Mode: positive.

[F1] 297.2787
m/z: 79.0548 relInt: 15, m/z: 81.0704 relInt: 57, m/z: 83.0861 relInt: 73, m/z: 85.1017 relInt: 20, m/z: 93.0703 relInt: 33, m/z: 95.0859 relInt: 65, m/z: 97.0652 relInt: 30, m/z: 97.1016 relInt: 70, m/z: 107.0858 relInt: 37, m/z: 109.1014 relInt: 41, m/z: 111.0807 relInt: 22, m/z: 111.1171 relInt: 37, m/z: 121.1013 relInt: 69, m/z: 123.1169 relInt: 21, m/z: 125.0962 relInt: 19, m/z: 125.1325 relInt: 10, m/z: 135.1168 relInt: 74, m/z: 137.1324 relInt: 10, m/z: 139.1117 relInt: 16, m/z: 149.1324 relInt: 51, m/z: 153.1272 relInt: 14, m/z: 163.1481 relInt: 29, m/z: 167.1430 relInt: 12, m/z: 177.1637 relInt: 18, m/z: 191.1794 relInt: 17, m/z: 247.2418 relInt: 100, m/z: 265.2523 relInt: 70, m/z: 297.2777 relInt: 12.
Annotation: C19H37O2+; most likely C19H36O2 as [M+H]+. No structure assigned. Class: Fatty Acyls. Confidence 0.84. Observed at 12.5 min.
Fragment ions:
  79.0548 C6H7+
  81.0704 C6H9+
  83.0861 C6H11+
  85.1017 C6H13+
  93.0703 C7H9+
  95.0859 C7H11+
  97.0652 C6H9O+
  97.1016 C7H13+
  107.0858 C8H11+
  109.1014 C8H13+
  111.0807 C7H11O+
  111.1171 C8H15+
  121.1013 C9H13+
  123.1169 C9H15+
  125.0962 C8H13O+
  125.1325 C9H17+
  135.1168 C10H15+
  137.1324 C10H17+
  139.1117 C9H15O+
  149.1324 C11H17+
  153.1272 C10H17O+
  163.1481 C12H19+
  167.1430 C11H19O+
  247.2418 C18H31+
  265.2523 C18H33O+
  297.2777 C19H37O2+ (precursor)

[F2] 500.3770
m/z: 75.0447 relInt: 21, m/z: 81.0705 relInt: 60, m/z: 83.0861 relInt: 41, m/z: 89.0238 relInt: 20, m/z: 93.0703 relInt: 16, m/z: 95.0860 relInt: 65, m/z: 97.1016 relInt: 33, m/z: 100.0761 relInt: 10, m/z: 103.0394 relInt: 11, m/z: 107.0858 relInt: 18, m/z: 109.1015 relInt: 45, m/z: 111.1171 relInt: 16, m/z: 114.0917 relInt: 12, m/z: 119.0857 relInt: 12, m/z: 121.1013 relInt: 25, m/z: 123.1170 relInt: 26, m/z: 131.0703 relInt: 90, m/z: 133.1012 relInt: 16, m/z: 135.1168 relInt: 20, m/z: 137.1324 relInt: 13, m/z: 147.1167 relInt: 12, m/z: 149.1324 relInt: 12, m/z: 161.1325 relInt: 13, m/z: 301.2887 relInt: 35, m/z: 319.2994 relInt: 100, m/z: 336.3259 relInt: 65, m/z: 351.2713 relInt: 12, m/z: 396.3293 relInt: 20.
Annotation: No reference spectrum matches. Candidate ion formulas, none certain: C28H54NO4S+ (score 0.81, explains 91%). Top candidate: [M+H]+ of C28H53NO4S. If C28H54NO4S+: fragment formulas: 396.3293 C24H46NOS+, 336.3259 C22H42NO+, 319.2994 C22H39O+, 301.2887 C22H37+, 161.1325 C12H17+, 149.1324 C11H17+, 147.1167 C11H15+, 137.1324 C10H17+, 135.1168 C10H15+, 133.1012 C10H13+, 131.0703 C6H11O3+, 123.1170 C9H15+, 121.1013 C9H13+, 119.0857 C9H11+, 114.0917 C6H12NO+, 111.1171 C8H15+, 109.1015 C8H13+, 107.0858 C8H11+, 103.0394 C4H7O3+, 100.0761 C5H10NO+, 97.1016 C7H13+, 95.0860 C7H11+, 93.0703 C7H9+, 89.0238 C3H5O3+, 83.0861 C6H11+, 81.0705 C6H9+, 75.0447 C3H7O2+. Observed at 12.4 min.

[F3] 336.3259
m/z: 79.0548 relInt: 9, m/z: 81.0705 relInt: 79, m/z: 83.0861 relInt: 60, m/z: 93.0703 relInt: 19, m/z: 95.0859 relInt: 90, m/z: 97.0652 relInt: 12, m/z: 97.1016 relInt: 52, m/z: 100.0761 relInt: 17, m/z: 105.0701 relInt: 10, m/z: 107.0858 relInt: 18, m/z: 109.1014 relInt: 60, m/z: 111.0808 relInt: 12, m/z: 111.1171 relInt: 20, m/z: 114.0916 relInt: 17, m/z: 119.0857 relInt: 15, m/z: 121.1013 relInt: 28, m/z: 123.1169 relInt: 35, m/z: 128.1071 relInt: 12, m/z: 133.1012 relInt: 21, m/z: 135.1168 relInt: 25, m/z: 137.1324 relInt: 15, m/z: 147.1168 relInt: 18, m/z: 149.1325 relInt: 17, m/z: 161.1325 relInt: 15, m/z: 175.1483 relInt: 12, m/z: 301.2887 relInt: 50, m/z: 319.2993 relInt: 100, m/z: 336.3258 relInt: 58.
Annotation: Composition C22H42NO+; not identified further. Confidence 0.99. Observed at 12.6 min.
Fragment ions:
  79.0548 C6H7+
  81.0705 C6H9+
  83.0861 C6H11+
  93.0703 C7H9+
  95.0859 C7H11+
  97.0652 C6H9O+
  97.1016 C7H13+
  100.0761 C5H10NO+
  105.0701 C8H9+
  107.0858 C8H11+
  109.1014 C8H13+
  111.0808 C7H11O+
  111.1171 C8H15+
  114.0916 C6H12NO+
  119.0857 C9H11+
  121.1013 C9H13+
  123.1169 C9H15+
  128.1071 C7H14NO+
  133.1012 C10H13+
  135.1168 C10H15+
  137.1324 C10H17+
  147.1168 C11H15+
  149.1325 C11H17+
  161.1325 C12H17+
  175.1483 C13H19+
  301.2887 C22H37+
  336.3258 C22H42NO+ (precursor)

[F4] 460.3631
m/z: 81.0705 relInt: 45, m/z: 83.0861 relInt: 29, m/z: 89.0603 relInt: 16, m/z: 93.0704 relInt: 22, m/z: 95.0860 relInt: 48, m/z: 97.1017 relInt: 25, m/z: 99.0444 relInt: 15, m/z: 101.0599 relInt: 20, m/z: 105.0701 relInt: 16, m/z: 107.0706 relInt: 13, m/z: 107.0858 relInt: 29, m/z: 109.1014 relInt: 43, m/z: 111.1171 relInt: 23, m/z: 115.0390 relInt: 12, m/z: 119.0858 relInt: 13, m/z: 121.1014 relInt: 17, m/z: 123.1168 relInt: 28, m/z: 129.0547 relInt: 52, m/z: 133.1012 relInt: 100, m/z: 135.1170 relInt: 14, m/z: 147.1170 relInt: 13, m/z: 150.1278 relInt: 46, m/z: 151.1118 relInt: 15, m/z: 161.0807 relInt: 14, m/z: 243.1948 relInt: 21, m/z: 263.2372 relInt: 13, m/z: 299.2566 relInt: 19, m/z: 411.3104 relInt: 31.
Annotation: Best ion formula, uncertain: C25H50NO6+. Confidence 0.54. Observed at 12.5 min.
Fragment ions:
  81.0705 C6H9+
  83.0861 C6H11+
  93.0704 C7H9+
  95.0860 C7H11+
  97.1017 C7H13+
  99.0444 C5H7O2+
  101.0599 C5H9O2+
  105.0701 C8H9+
  107.0706 C4H11O3+
  107.0858 C8H11+
  109.1014 C8H13+
  111.1171 C8H15+
  115.0390 C5H7O3+
  119.0858 C9H11+
  121.1014 C9H13+
  123.1168 C9H15+
  129.0547 C6H9O3+
  133.1012 C10H13+
  135.1170 C10H15+
  147.1170 C11H15+
  150.1278 C10H16N+
  151.1118 C10H15O+
  161.0807 C7H13O4+
  411.3104 C24H43O5+

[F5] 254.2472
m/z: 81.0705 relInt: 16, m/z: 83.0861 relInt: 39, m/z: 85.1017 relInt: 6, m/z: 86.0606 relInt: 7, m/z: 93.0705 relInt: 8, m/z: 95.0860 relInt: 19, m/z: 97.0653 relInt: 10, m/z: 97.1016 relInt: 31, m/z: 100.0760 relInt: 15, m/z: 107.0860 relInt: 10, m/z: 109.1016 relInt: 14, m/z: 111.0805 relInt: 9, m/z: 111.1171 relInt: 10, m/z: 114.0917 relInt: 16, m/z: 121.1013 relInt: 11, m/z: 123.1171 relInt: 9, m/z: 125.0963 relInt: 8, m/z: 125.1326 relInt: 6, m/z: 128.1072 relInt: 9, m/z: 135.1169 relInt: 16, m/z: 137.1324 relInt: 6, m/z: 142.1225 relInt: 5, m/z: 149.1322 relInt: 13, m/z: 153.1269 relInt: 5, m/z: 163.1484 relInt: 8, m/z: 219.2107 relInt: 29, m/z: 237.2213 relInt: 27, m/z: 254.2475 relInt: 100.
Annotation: C16H32NO+; most likely C16H31NO as [M+H]+. No structure assigned. Confidence 0.80. Observed at 12.6 min.
Fragment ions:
  81.0705 C6H9+
  83.0861 C6H11+
  85.1017 C6H13+
  86.0606 C4H8NO+
  93.0705 C7H9+
  95.0860 C7H11+
  97.0653 C6H9O+
  97.1016 C7H13+
  100.0760 C5H10NO+
  107.0860 C8H11+
  109.1016 C8H13+
  111.0805 C7H11O+
  111.1171 C8H15+
  114.0917 C6H12NO+
  121.1013 C9H13+
  123.1171 C9H15+
  125.0963 C8H13O+
  125.1326 C9H17+
  128.1072 C7H14NO+
  135.1169 C10H15+
  137.1324 C10H17+
  142.1225 C8H16NO+
  153.1269 C10H17O+
  219.2107 C16H27+
  237.2213 C16H29O+
  254.2475 C16H32NO+ (precursor)

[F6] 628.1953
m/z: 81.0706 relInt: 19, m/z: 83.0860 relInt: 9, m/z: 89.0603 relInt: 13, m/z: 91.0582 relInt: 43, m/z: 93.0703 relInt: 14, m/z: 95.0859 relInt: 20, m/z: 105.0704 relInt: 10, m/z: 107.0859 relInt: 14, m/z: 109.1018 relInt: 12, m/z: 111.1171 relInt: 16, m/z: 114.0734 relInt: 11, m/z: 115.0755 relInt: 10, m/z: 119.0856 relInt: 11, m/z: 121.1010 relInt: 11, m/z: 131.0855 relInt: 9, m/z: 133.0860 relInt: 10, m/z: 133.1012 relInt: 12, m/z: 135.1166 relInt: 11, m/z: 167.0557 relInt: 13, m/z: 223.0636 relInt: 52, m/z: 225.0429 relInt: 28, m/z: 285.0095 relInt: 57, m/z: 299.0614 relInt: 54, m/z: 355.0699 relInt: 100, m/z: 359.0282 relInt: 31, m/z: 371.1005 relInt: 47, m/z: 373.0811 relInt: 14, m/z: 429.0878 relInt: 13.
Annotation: Likely siloxane background ion. Confidence 0.95. Observed at 12.5 min.

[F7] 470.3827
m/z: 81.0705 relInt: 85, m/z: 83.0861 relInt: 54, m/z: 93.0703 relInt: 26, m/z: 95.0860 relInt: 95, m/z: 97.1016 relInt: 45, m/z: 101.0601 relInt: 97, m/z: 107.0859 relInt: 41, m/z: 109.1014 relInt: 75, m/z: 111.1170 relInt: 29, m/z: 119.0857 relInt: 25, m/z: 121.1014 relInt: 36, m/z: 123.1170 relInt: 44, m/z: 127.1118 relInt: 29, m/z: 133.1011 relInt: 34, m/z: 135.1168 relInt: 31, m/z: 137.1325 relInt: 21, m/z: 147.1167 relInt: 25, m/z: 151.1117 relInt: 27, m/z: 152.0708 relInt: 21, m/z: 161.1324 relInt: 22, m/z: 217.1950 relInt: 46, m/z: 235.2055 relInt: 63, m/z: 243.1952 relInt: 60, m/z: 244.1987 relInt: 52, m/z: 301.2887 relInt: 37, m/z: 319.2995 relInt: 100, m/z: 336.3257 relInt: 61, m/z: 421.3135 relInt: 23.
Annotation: Composition C27H52NO5+; not identified further. A better scan would help confirm this. Confidence 0.95. Observed at 12.6 min.
Fragment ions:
  81.0705 C6H9+
  83.0861 C6H11+
  93.0703 C7H9+
  95.0860 C7H11+
  97.1016 C7H13+
  101.0601 C5H9O2+
  107.0859 C8H11+
  109.1014 C8H13+
  111.1170 C8H15+
  119.0857 C9H11+
  121.1014 C9H13+
  123.1170 C9H15+
  127.1118 C8H15O+
  133.1011 C10H13+
  135.1168 C10H15+
  137.1325 C10H17+
  147.1167 C11H15+
  151.1117 C10H15O+
  152.0708 C8H10NO2+
  161.1324 C12H17+
  217.1950 C16H25+
  235.2055 C16H27O+
  243.1952 C14H27O3+
  319.2995 C22H39O+

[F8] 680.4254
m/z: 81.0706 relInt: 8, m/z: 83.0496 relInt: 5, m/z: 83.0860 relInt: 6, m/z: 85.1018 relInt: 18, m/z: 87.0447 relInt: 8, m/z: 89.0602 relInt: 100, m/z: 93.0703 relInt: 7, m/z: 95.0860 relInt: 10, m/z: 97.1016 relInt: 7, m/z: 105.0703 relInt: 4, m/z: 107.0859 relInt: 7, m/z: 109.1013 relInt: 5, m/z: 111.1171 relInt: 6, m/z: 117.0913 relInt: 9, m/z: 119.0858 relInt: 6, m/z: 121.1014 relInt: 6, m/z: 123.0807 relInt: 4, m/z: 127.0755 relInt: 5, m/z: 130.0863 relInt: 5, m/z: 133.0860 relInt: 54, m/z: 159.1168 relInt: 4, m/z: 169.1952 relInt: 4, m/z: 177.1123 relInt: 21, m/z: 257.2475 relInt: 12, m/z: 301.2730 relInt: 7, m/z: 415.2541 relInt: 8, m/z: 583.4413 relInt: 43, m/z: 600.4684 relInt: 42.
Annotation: [M+NH4]+ of C30H62O13S; a weak lead is CCCCCCCCCCCCOCCOCCOCCOCCOCCOCCOCCOCCOCCOS(=O)(=O)O or something close to it. Class: Organic sulfuric acids and derivatives. Confidence 0.50. Observed at 12.4 min.
Candidates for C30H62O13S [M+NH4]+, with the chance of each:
  0.50 CCCCCCCCCCCCOCCOCCOCCOCCOCCOCCOCCOCCOCCOS(=O)(=O)O
  0.50 none of these
Fragment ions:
  81.0706 C6H9+
  83.0496 C5H7O+
  83.0860 C6H11+
  85.1018 C6H13+
  87.0447 C4H7O2+
  89.0602 C4H9O2+
  93.0703 C7H9+
  95.0860 C7H11+
  97.1016 C7H13+
  105.0703 C8H9+
  107.0859 C8H11+
  109.1013 C8H13+
  111.1171 C8H15+
  117.0913 C6H13O2+
  119.0858 C9H11+
  121.1014 C9H13+
  123.0807 C8H11O+
  127.0755 C7H11O2+
  133.0860 C6H13O3+
  159.1168 C12H15+
  169.1952 C12H25+
  177.1123 C8H17O4+
  257.2475 C16H33O2+
  415.2541 C18H39O10+
  583.4413 C30H63O10+

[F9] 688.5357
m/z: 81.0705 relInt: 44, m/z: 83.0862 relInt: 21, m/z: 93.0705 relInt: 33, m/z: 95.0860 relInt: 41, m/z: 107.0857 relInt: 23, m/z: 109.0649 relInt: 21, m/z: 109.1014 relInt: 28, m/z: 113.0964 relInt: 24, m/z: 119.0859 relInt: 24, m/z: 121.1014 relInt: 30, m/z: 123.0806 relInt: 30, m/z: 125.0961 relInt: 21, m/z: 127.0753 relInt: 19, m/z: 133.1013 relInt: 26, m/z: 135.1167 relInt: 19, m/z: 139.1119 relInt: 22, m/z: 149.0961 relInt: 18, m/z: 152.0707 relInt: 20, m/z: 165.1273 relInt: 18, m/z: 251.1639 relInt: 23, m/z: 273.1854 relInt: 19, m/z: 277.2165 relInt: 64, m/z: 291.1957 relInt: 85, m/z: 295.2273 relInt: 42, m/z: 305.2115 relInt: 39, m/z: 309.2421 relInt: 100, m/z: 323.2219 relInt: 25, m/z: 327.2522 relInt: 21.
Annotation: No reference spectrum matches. Formula: undetermined. Fragments with one fitting formula: 165.1273 C11H17O+, 152.0707 C8H10NO2+, 149.0961 C10H13O+, 139.1119 C9H15O+, 135.1167 C10H15+, 133.1013 C10H13+, 127.0753 C7H11O2+, 125.0961 C8H13O+, 123.0806 C8H11O+, 121.1014 C9H13+, 119.0859 C9H11+, 113.0964 C7H13O+, 109.1014 C8H13+, 109.0649 C7H9O+, 107.0857 C8H11+, 95.0860 C7H11+, 93.0705 C7H9+, 83.0862 C6H11+, 81.0705 C6H9+. Observed at 12.6 min.

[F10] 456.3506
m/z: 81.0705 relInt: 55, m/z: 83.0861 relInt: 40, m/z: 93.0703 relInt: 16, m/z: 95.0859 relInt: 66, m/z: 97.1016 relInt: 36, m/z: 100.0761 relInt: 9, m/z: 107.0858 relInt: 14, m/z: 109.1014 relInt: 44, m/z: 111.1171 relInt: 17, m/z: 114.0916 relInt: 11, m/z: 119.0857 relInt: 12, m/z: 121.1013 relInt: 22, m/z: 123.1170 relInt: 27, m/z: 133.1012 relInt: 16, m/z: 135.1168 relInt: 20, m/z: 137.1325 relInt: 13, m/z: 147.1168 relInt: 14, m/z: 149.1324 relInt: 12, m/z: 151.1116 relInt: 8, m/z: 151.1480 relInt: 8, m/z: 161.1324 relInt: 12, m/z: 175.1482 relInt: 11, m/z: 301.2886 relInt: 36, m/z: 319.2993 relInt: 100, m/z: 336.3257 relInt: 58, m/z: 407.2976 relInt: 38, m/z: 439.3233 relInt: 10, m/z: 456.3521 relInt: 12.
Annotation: Best ion formula, uncertain: C26H50NO3S+. Confidence 0.52. Observed at 12.4 min.
Fragment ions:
  81.0705 C6H9+
  83.0861 C6H11+
  93.0703 C7H9+
  95.0859 C7H11+
  97.1016 C7H13+
  100.0761 C5H10NO+
  107.0858 C8H11+
  109.1014 C8H13+
  111.1171 C8H15+
  114.0916 C6H12NO+
  119.0857 C9H11+
  121.1013 C9H13+
  123.1170 C9H15+
  133.1012 C10H13+
  135.1168 C10H15+
  137.1325 C10H17+
  147.1168 C11H15+
  149.1324 C11H17+
  151.1116 C10H15O+
  151.1480 C11H19+
  161.1324 C12H17+
  175.1482 C13H19+
  319.2993 C22H39O+
  407.2976 C25H43O2S+
  456.3521 C26H50NO3S+ (precursor)

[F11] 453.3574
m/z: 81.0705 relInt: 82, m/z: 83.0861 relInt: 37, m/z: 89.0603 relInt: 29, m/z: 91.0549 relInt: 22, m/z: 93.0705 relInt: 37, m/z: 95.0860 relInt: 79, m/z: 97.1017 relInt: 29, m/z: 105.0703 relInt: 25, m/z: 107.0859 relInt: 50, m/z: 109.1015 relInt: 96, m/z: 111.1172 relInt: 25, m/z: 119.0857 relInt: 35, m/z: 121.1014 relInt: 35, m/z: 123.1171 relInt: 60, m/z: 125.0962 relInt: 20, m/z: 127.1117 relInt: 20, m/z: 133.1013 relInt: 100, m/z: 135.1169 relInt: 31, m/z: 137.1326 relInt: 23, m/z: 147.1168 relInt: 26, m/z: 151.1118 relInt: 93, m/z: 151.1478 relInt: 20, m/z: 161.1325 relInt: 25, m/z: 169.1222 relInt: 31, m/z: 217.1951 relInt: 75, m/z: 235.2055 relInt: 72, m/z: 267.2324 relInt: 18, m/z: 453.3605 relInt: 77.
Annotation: Best ion formula, uncertain: C27H49O5+. Confidence 0.85. Observed at 12.5 min.
Fragment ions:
  81.0705 C6H9+
  83.0861 C6H11+
  91.0549 C7H7+
  93.0705 C7H9+
  95.0860 C7H11+
  97.1017 C7H13+
  105.0703 C8H9+
  107.0859 C8H11+
  109.1015 C8H13+
  111.1172 C8H15+
  119.0857 C9H11+
  121.1014 C9H13+
  123.1171 C9H15+
  125.0962 C8H13O+
  127.1117 C8H15O+
  133.1013 C10H13+
  135.1169 C10H15+
  137.1326 C10H17+
  147.1168 C11H15+
  151.1118 C10H15O+
  151.1478 C11H19+
  161.1325 C12H17+
  169.1222 C10H17O2+
  217.1951 C16H25+
  235.2055 C16H27O+
  267.2324 C17H31O2+
  453.3605 C27H49O5+ (precursor)

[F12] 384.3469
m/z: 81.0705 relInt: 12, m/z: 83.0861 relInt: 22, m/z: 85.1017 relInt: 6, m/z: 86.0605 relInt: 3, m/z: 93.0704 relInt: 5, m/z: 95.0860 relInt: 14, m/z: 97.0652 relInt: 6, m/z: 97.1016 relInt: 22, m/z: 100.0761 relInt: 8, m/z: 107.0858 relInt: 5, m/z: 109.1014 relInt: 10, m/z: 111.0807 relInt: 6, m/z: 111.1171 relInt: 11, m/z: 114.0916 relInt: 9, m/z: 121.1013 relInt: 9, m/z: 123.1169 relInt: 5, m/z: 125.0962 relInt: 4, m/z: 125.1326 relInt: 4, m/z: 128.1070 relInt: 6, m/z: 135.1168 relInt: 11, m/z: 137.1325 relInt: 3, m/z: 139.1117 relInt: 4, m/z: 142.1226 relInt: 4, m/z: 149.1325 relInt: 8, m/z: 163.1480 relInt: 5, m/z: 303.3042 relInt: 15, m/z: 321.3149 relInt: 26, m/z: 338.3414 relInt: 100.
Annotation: Composition C23H46NO3+; not identified further. Observed at 12.6 min.

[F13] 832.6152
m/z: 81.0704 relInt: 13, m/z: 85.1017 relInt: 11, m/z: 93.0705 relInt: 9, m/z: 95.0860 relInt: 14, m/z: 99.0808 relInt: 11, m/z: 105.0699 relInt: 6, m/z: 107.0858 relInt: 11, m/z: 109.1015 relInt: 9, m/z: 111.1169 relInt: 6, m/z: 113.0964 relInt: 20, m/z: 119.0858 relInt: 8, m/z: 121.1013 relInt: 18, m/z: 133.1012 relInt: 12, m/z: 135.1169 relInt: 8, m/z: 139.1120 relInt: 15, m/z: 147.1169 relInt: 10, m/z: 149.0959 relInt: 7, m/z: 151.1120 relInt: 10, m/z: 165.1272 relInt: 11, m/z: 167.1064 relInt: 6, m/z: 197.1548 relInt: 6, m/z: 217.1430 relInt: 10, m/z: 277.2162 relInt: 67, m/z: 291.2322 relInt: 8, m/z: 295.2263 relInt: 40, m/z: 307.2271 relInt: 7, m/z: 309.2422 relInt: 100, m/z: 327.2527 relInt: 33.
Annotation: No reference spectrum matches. Formula: undetermined. Fragments with one fitting formula: 151.1120 C10H15O+, 147.1169 C11H15+, 139.1120 C9H15O+, 135.1169 C10H15+, 133.1012 C10H13+, 121.1013 C9H13+, 119.0858 C9H11+, 113.0964 C7H13O+, 111.1169 C8H15+, 109.1015 C8H13+, 107.0858 C8H11+, 105.0699 C8H9+, 99.0808 C6H11O+, 95.0860 C7H11+, 93.0705 C7H9+, 85.1017 C6H13+, 81.0704 C6H9+. Observed at 12.6 min.

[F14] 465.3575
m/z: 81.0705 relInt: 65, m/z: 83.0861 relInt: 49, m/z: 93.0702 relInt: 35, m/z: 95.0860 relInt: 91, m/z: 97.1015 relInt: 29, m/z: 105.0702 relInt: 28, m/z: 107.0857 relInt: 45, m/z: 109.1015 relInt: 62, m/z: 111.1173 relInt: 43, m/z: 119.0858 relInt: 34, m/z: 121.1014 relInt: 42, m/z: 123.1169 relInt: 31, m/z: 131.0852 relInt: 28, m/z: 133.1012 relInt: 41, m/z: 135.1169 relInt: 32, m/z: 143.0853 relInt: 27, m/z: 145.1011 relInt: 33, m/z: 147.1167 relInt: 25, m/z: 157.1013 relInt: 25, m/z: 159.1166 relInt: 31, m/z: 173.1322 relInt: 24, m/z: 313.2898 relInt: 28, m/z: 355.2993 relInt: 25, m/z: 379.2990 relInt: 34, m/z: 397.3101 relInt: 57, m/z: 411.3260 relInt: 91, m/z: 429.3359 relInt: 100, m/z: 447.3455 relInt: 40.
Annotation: Composition C28H49O5+; not identified further. Confidence 1.00. Observed at 12.4 min.
Fragment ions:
  81.0705 C6H9+
  83.0861 C6H11+
  93.0702 C7H9+
  95.0860 C7H11+
  97.1015 C7H13+
  105.0702 C8H9+
  107.0857 C8H11+
  109.1015 C8H13+
  111.1173 C8H15+
  119.0858 C9H11+
  121.1014 C9H13+
  123.1169 C9H15+
  131.0852 C10H11+
  133.1012 C10H13+
  135.1169 C10H15+
  143.0853 C11H11+
  145.1011 C11H13+
  147.1167 C11H15+
  157.1013 C12H13+
  159.1166 C12H15+
  173.1322 C13H17+
  313.2898 C23H37+
  397.3101 C27H41O2+
  411.3260 C28H43O2+

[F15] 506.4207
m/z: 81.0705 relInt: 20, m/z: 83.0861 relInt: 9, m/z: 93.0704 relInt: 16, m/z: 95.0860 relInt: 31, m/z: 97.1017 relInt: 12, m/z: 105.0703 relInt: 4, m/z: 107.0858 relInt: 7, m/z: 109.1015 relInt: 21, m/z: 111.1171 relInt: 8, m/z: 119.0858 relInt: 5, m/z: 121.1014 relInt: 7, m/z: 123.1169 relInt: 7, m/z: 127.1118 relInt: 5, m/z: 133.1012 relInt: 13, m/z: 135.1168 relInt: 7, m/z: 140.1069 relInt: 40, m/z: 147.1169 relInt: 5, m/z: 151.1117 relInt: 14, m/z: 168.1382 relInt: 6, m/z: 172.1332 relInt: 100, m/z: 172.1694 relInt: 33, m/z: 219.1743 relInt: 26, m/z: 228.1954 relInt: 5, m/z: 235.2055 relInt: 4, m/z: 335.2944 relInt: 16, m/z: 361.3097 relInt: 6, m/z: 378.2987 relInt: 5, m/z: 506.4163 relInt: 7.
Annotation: Best ion formula, uncertain: C31H56NO4+. Confidence 0.79. Observed at 12.4 min.
Fragment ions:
  81.0705 C6H9+
  83.0861 C6H11+
  93.0704 C7H9+
  95.0860 C7H11+
  97.1017 C7H13+
  105.0703 C8H9+
  107.0858 C8H11+
  109.1015 C8H13+
  111.1171 C8H15+
  119.0858 C9H11+
  121.1014 C9H13+
  123.1169 C9H15+
  127.1118 C8H15O+
  133.1012 C10H13+
  135.1168 C10H15+
  140.1069 C8H14NO+
  147.1169 C11H15+
  151.1117 C10H15O+
  168.1382 C10H18NO+
  172.1332 C9H18NO2+
  172.1694 C10H22NO+
  219.1743 C15H23O+
  228.1954 C13H26NO2+
  235.2055 C16H27O+
  335.2944 C22H39O2+
  506.4163 C31H56NO4+ (precursor)

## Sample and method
Study organism: Microbiota
MS platform: Q Exactive
Method: Q Exactive
Material: coral reef dissolved organic matter
Dataset: 190325 TX CU18 MCSMAC MeOH H20 FA
MassIVE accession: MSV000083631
